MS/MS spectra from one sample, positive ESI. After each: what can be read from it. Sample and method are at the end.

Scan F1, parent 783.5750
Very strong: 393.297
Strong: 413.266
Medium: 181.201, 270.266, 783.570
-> C46H80NaO8+; most likely C46H80O8 as [M+Na]+. No structure assigned. A better scan would help confirm this. RT 5.7 min. Collision energy 21.
Peak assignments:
  783.570 C46H80NaO8+ precursor
  413.266 C24H38NaO4+
  393.297 C22H42NaO4+

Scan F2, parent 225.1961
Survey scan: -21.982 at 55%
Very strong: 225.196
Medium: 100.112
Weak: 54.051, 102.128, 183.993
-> C13H25N2O+; most likely C13H24N2O as [M+H]+. No structure assigned. RT 5.8 min. Collision energy 21.
Peak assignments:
  225.196 C13H25N2O+ precursor
  102.128 C6H16N+
  100.112 C6H14N+
Chance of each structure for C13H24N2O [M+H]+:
  Dicyclohexylurea, O=C(NC1CCCCC1)NC1CCCCC1 0.36
  other 0.64

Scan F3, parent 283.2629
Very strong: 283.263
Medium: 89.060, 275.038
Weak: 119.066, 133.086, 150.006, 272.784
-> The ion is C18H35O2+. A better scan would help confirm this. RT 5.8 min. Collision energy 21.

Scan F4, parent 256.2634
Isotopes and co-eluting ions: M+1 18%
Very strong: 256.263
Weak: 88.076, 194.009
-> The ion is C16H34NO+. May be an in-source fragment. RT 5.8 min. Collision energy 21.

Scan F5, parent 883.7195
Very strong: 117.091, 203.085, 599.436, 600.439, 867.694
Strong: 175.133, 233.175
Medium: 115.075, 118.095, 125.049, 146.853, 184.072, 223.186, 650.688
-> No confident formula. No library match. RT 5.8 min. Collision energy 21.

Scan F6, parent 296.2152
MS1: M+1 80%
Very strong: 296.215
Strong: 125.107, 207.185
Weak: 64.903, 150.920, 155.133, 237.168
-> No confident formula. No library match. RT 5.8 min. Collision energy 21.

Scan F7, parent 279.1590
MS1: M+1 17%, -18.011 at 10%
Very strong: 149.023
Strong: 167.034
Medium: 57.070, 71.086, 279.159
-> Tentatively MEHP, CCCCC(CC)COC(=O)c1ccccc1C(=O)O (C16H22O4, [M+H]+). Likely class: Benzene and substituted derivatives. RT 5.8 min. Collision energy 21.
Peak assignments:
  279.159 C16H23O4+ precursor
  167.034 C8H7O4+
  149.023 C8H5O3+
  71.086 C5H11+
  57.070 C4H9+
Chance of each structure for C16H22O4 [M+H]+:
  MEHP, CCCCC(CC)COC(=O)c1ccccc1C(=O)O 0.67
  Octyl hydrogen phthalate, CCCCCCCCOC(=O)c1ccccc1C(=O)O 0.04
  other 0.29

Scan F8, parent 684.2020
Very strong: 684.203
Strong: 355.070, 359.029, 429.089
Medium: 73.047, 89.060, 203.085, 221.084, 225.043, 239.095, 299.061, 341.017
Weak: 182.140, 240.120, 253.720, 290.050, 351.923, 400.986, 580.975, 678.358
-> Reads as siloxane background ion. RT 5.8 min. Collision energy 21.

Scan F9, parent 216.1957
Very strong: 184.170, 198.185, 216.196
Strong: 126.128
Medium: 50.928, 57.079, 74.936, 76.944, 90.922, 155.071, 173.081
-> C12H26NO2+; most likely C12H25NO2 as [M+H]+. No structure assigned. RT 5.8 min. Collision energy 21.
Peak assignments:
  216.196 C12H26NO2+ precursor
  198.185 C12H24NO+ (H2O lost)
  184.170 C11H22NO+ (CH4O lost)
  126.128 C8H16N+ (C4H10O2 lost)

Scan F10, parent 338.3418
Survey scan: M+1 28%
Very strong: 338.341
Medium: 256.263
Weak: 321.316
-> C22H44NO+; most likely C22H43NO as [M+H]+. No structure assigned. RT 5.8 min. Collision energy 21.
Peak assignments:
  338.341 C22H44NO+ precursor
  321.316 C22H41O+ (NH3 lost)
  256.263 C16H34NO+ (C6H10 lost)
Chance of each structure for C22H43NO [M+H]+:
  N-cyclohexylhexadecanamide, CCCCCCCCCCCCCCCC(=O)NC1CCCCC1 0.11
  other 0.89

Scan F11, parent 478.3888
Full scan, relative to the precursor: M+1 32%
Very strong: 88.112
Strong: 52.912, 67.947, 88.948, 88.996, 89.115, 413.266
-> Best ion formula, uncertain: C29H52NO4+. Much of the strong signal is not assigned to this ion. RT 5.8 min. Collision energy 21.

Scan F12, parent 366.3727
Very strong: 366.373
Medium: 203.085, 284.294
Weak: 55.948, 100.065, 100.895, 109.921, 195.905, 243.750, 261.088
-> The ion is C24H48NO+. A better scan would help confirm this. RT 5.8 min. Collision energy 21.

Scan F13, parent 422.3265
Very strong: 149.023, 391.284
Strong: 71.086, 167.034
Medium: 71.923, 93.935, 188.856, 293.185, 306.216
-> C25H44NO4+; most likely C25H40O4 as [M+NH4]+. No structure assigned. Likely class: Benzene and substituted derivatives. RT 5.8 min. Collision energy 21.
Peak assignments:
  391.284 C24H39O4+ (CH5N lost)
  167.034 C8H7O4+
  149.023 C8H5O3+
  71.086 C5H11+

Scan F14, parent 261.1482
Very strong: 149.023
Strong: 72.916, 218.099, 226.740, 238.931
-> Best ion formula, uncertain: C16H21O3+. RT 5.9 min. Collision energy 21.
Peak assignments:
  149.023 C8H5O3+
Chance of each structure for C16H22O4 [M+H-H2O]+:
  Dibutyl phthalate, CCCCOC(=O)c1ccccc1C(=O)OCCCC 0.30
  other 0.70

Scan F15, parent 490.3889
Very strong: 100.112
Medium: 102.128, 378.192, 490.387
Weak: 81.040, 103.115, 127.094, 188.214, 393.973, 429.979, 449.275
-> Best ion formula, uncertain: C30H52NO4+. Likely class: Steroids and steroid derivatives. RT 5.9 min. Collision energy 21.
Peak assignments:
  490.387 C30H52NO4+ precursor
  102.128 C6H16N+
  100.112 C6H14N+

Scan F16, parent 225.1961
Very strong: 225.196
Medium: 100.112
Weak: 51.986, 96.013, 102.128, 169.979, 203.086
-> Best ion formula, uncertain: C13H25N2O+. RT 5.9 min. Collision energy 21.
Peak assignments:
  225.196 C13H25N2O+ precursor
  102.128 C6H16N+
  100.112 C6H14N+
Chance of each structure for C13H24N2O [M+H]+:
  Dicyclohexylurea, O=C(NC1CCCCC1)NC1CCCCC1 0.20
  other 0.80

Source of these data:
Species: Homo sapiens; human cytomegalovirus
Instrument: Thermo Orbitrap Exploris 240
Study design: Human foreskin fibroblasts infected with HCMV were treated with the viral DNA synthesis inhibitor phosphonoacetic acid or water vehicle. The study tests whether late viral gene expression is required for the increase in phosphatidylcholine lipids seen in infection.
Time: 72 hours post infection
Method: positive mode, reversed phase C18
Strain: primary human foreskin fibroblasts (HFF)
Dose: 100 ug/mL
Material: cultured primary fibroblast cells
Treatment: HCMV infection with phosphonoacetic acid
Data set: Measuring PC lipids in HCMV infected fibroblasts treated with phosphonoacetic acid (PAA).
